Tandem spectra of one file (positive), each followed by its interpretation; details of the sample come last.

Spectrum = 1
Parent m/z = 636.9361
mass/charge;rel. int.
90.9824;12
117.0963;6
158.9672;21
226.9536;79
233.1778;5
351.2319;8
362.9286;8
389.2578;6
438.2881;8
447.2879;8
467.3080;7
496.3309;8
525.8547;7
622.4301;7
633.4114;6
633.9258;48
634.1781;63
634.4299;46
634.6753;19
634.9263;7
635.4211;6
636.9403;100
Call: Likely inorganic or metal-containing ion. A better scan would help confirm this. Retention time: 12.1 min.

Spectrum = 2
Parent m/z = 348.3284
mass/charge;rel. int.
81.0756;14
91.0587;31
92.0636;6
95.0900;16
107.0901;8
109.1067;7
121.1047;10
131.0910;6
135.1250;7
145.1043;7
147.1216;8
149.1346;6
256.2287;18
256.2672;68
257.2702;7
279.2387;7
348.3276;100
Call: Ion formula probably C23H42NO+. A better scan would help confirm this. Retention time: 5.4 min.

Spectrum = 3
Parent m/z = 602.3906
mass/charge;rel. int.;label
70.0693;8;
86.0998;13;
116.0731;3;
126.0264;4;
180.1070;10;
199.1840;29;
200.0972;5;
200.1867;4;
208.0708;4;
217.1386;4;
227.1794;40;C17H23+
228.1820;4;
231.1065;3;
251.1404;7;C13H19N2O3+
257.1721;6;
263.1427;100;
264.1454;20;
295.2417;3;
303.1752;5;C22H23O+
313.1788;15;
320.2542;4;C15H34N3O4+
323.1605;5;C16H23N2O5+
337.2634;3;
338.2544;3;
340.2629;4;
341.1727;8;C16H25N2O6+
357.1794;3;
376.2286;7;C20H30N3O4+
462.2742;4;C23H36N5O5+
465.2821;5;
536.2332;5;
542.2537;3;
543.2255;3;
Call: C32H52N5O6+; most likely C32H51N5O6 as [M+H]+. No structure assigned. Retention time: 4.6 min.
Chance of each structure for C32H51N5O6 [M+H]+: CCC(C)C(N)C(=O)NC(C(=O)NC(C(=O)N1CCCC1C(=O)NC(Cc1ccccc1)C(=O)O)C(C)CC)C(C)CC (in silico), p=11% | not listed, p=89%

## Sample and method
Species: Mus musculus
Instrument: impact
Material: feces
Treatment: Trypanosoma cruzi infection (CL+Luc)
Extract: 50% methanol
Time: day 14 post-infection
Method: LC-MS C18 positive ESI, maXis Impact
Health: Chagas disease (infected)
Infection phase: post
Latitude and longitude as deposited: 32.84 N, 117.26 W
Repository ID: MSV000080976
